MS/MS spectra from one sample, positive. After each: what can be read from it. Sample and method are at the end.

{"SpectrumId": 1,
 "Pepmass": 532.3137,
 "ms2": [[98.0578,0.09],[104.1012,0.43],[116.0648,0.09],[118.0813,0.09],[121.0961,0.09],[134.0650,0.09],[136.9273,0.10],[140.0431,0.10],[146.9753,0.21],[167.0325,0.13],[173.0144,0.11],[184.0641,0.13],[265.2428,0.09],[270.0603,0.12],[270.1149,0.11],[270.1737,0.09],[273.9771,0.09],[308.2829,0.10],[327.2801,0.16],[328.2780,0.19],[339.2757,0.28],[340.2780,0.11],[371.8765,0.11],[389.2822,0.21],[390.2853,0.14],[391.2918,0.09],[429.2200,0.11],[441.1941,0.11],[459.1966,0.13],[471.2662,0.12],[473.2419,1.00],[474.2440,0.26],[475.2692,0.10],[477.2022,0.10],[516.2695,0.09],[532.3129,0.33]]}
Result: Mass differences fit C3H9N to 473.2419. Low-mass fragments fit 121.0961 C4H13N2O2+. RT = 6.4 min

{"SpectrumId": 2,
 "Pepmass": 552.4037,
 "ms2": [[95.0871,0.05],[98.9829,0.05,"H4O4P+"],[104.1066,0.05,"C5H14NO+"],[123.1159,0.05,"C9H15+"],[125.0001,0.06,"C2H6O4P+"],[140.0676,0.03],[155.0141,0.14],[163.0153,0.04,"C5H8O4P+"],[173.0187,0.05],[184.0688,0.07],[198.0503,0.04],[209.2156,0.03],[216.0604,0.07],[268.1151,0.03],[276.2184,0.04],[295.1961,0.06],[313.2042,0.21],[314.2074,0.04],[320.3387,0.03],[331.2155,0.12],[349.2314,0.04],[353.1635,0.04],[365.2379,0.05],[380.3886,0.14,"C25H50NO+ (loss of C3H9O6P)"],[381.3920,0.08],[382.3949,0.04],[411.3829,1.00,"C26H51O3+ (loss of C2H8NO4P)"],[412.3864,0.38],[413.3925,0.06],[478.3595,0.04],[478.4377,0.04],[485.9150,0.04],[491.3513,0.04,"C26H52O6P+ (loss of C2H7NO)"],[502.3276,0.04],[506.3623,0.11,"C26H53NO6P+ (loss of C2H6O)"],[508.3584,0.04]]}
Result: Tentative composition C28H59NO7P+. Class: Glycerophospholipids. Estimated probability 0.76. RT = 9.1 min

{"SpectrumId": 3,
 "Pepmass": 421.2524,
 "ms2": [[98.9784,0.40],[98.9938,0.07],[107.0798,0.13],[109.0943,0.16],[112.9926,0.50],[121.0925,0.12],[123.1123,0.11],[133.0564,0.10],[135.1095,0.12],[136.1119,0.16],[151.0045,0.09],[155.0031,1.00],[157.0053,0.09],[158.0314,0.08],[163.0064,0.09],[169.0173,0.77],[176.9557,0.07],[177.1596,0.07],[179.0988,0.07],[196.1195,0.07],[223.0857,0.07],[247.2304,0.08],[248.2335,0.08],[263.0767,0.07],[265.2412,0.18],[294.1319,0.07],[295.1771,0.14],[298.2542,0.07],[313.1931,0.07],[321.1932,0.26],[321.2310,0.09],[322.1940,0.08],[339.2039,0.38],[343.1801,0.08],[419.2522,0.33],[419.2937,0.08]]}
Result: Low-mass fragments fit 136.1119 C9H14N+, 107.0798 C3H11N2O2+. RT = 7.2 min

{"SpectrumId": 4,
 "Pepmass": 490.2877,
 "ms2": [[116.0598,0.11],[119.0837,0.11],[120.9678,0.11,"C2H2O4P+"],[123.1152,0.11],[137.0583,0.11,"C8H9O2+"],[146.0252,0.10],[156.9602,0.12],[165.0883,0.12,"C8H14NaO2+"],[181.1043,0.11],[184.0721,0.20],[190.0344,0.12],[195.0017,0.13,"C3H9NaO6P+"],[228.9824,0.10],[230.1148,0.12],[231.0566,0.11],[244.0584,0.12],[253.2508,0.15,"C17H33O+"],[261.0005,0.11],[289.2078,0.12],[308.1313,0.13],[312.0973,0.11],[327.2849,0.71],[328.2957,0.11],[339.3007,0.10],[363.2099,0.14,"C21H32O3P+ (loss of CH14NNaO4)"],[365.1466,0.14],[367.3472,0.11],[377.2118,0.11],[401.1825,0.10],[413.2560,0.11],[429.0633,0.12],[429.2317,0.27],[430.2370,0.15],[447.2481,1.00,"C20H41NaO7P+ (loss of C2H5N)"],[448.2503,0.28],[463.2014,0.11]]}
Result: Tentatively the lipid LPE 17:0 (C22H46NO7P, [M+Na]+). Estimated probability 0.59. RT = 6.3 min

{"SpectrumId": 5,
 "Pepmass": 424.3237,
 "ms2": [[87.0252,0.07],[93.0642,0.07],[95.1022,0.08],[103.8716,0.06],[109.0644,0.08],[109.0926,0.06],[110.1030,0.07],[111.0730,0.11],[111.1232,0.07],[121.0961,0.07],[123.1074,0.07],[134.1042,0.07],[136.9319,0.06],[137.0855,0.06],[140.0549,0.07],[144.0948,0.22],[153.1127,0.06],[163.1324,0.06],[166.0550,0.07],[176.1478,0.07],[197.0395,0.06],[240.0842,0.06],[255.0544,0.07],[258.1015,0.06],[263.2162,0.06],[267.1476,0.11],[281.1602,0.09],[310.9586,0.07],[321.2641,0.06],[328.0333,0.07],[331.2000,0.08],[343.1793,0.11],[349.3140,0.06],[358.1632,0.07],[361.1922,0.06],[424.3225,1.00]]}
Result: Low-mass fragments fit 163.1324 C8H19O3+, 121.0961 C4H13N2O2+. RT = 6.4 min

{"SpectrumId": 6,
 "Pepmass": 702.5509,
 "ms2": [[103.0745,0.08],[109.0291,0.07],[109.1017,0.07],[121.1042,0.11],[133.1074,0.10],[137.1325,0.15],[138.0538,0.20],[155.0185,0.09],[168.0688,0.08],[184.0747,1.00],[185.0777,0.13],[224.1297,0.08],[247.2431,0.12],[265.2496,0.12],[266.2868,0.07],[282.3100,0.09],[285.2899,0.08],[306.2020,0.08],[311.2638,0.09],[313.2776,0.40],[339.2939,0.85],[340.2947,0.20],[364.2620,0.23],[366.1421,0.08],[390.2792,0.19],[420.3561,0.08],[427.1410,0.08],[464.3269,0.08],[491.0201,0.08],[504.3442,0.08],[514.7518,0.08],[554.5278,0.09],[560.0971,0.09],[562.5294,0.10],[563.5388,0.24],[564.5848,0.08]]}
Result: Low-mass fragments fit 137.1325 C10H17+, 109.1017 C8H13+, 109.0291 C6H5O2+. RT = 9.0 min

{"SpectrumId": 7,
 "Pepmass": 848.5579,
 "ms2": [[91.9247,0.02],[95.0818,0.02],[149.0969,0.03],[152.0704,0.02],[184.0722,1.00],[185.0756,0.11],[186.0781,0.02],[189.1615,0.02],[225.1040,0.02],[240.0967,0.02],[247.1438,0.02],[247.2366,0.02],[262.9538,0.02],[295.1100,0.02],[330.1780,0.02],[339.2846,0.03],[391.2588,0.02],[394.1187,0.02],[395.3074,0.03],[437.3261,0.03],[603.5297,0.03],[605.5413,0.02],[613.4870,0.02],[661.6149,0.11,"C43H81O4+ (loss of C3H3KNO4P)"],[662.6152,0.10],[663.6117,0.02],[667.4579,0.04],[758.4608,0.08],[759.4630,0.04],[760.4744,0.04,"C45H72KNO4P+ (loss of CH12O4)"],[761.4768,0.04],[782.5546,0.02],[791.4452,0.03],[791.5152,0.02],[846.5546,0.06],[848.5581,0.08]]}
Result: Tentative composition C46H84KNO8P+. This ion alone may not settle the call. Estimated probability 0.50. RT = 8.9 min

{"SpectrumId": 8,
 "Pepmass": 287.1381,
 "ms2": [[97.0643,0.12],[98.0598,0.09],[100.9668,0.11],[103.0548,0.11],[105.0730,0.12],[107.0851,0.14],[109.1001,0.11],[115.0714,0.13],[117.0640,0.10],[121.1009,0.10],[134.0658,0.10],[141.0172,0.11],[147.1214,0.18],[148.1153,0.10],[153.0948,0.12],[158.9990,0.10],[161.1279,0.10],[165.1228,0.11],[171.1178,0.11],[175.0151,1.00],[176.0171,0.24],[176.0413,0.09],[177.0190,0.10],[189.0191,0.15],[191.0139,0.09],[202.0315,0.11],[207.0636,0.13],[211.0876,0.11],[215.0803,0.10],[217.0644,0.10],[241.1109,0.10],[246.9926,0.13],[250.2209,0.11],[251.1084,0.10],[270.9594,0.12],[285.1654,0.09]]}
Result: Low-mass fragments fit 121.1009 C9H13+, 107.0851 C8H11+, 103.0548 C8H7+. RT = 3.7 min

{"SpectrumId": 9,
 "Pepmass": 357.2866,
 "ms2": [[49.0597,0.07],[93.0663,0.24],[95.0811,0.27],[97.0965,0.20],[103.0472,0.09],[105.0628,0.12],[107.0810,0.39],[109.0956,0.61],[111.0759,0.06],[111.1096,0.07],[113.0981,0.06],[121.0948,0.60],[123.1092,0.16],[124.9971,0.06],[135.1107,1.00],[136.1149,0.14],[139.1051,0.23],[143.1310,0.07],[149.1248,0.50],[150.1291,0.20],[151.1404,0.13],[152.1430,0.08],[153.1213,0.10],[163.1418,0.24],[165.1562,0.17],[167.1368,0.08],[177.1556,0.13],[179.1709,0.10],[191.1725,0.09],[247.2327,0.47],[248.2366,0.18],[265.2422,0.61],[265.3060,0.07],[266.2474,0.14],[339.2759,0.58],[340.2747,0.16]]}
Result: Mass differences fit H2O to 339.2759. Low-mass fragments fit 152.1430 C10H18N+. RT = 8.3 min

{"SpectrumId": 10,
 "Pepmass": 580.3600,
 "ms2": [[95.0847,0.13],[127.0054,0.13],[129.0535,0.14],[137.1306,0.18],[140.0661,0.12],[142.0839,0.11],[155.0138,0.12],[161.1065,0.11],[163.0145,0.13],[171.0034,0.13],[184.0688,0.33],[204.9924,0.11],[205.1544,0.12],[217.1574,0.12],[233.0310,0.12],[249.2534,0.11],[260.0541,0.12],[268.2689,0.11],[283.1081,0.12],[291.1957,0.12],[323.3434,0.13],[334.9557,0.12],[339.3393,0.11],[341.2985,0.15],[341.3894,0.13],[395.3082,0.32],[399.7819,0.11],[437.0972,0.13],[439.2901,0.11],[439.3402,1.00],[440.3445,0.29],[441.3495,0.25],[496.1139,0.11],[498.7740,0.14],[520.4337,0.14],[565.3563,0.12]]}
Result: Tentative composition C28H55NO9P+. RT = 7.4 min

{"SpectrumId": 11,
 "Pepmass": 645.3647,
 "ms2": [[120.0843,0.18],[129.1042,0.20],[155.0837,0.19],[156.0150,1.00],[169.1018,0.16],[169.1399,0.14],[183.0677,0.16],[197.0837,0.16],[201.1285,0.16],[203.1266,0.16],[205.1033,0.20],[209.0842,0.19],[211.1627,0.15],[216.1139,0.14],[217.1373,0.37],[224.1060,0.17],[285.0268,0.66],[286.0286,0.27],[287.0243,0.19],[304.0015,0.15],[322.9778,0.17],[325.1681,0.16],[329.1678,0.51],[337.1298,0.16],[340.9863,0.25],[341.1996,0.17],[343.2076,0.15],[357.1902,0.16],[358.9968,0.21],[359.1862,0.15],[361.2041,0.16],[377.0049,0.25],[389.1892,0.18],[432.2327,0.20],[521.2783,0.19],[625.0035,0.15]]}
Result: Low-mass fragments fit 169.1018 C13H13+. RT = 2.7 min

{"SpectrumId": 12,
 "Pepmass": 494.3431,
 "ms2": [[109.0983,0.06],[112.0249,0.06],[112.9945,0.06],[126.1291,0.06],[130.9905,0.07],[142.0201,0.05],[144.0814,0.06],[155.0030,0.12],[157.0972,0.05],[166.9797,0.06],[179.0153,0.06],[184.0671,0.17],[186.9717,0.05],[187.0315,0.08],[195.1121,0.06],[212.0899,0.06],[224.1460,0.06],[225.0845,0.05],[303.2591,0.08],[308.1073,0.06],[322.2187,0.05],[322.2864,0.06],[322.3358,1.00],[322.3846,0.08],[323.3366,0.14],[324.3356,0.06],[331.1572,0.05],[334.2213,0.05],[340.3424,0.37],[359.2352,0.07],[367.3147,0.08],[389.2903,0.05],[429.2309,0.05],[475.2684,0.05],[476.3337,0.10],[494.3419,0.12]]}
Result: Mass differences fit H2O to 476.3337. Low-mass fragments fit 144.0814 C10H10N+. RT = 8.0 min

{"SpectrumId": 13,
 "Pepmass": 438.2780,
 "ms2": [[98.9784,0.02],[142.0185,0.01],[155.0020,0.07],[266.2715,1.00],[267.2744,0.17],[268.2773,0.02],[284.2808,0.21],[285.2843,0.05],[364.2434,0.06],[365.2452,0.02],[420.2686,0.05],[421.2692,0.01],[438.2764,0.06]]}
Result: Tentative formulas, best first: C23H40N3O3S+, score 0.25. RT = 6.1 min

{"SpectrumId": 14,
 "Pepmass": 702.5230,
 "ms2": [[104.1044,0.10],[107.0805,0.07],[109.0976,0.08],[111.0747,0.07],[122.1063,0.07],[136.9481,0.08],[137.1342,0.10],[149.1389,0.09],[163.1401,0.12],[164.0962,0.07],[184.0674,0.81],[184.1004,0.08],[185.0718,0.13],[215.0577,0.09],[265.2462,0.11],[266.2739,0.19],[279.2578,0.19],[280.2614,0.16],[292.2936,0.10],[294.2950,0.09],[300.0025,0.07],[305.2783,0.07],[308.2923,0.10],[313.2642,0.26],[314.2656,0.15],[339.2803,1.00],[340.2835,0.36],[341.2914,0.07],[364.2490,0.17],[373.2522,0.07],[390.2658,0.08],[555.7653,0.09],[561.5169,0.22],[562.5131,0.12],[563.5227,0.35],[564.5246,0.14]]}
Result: Low-mass fragments fit 149.1389 C5H17N4O+, 107.0805 C3H11N2O2+. RT = 9.2 min

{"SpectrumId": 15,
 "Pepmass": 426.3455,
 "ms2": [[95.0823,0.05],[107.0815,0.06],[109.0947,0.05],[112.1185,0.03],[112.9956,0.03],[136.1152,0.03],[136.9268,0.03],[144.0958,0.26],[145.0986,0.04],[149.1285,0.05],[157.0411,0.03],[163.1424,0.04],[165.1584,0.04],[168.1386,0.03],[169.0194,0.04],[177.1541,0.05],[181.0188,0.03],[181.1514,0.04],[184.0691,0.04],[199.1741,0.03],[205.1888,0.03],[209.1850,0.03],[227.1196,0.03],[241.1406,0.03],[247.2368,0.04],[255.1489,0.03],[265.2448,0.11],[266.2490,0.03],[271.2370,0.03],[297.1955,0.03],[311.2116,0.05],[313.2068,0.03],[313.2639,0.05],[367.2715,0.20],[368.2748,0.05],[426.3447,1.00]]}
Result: Mass differences fit C3H9N to 367.2715. Low-mass fragments fit 163.1424 C7H19N2O2+. RT = 6.9 min

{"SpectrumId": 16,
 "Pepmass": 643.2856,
 "ms2": [[137.0608,0.13],[184.0696,0.24],[189.0931,0.12],[203.0445,0.11],[206.9722,0.10],[226.0652,0.11],[246.8304,0.12],[283.0172,1.00,"C6H13NaO9P+"],[283.0916,0.12],[299.9342,0.11],[322.2935,0.11],[361.2752,0.19,"C23H37O3+"],[362.2714,0.22],[363.1042,0.11],[410.1507,0.11],[430.1928,0.11],[432.1700,0.10],[435.1878,0.11],[437.1920,0.13],[438.1786,0.12],[440.1908,0.10],[447.1754,0.11],[452.7327,0.12],[454.1547,0.12],[465.5317,0.11],[470.5332,0.11],[490.2429,0.12],[491.0927,0.11],[510.2132,0.13],[527.1536,0.11],[543.8235,0.10],[571.7222,0.12],[588.0981,0.10],[602.0172,0.16],[622.0229,0.11],[643.2870,0.14,"C29H49NaO12P+ (precursor)"]]}
Result: Likely the lipid LPI 20:4 (C29H49O12P, [M+Na]+). This scan alone may not settle the call. Estimated probability 0.71. RT = 5.3 min

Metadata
Source: Homo sapiens
Acquired on: maXis
Method: organic extract, maXis
Material: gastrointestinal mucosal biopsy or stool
Project: Human dataset
MassIVE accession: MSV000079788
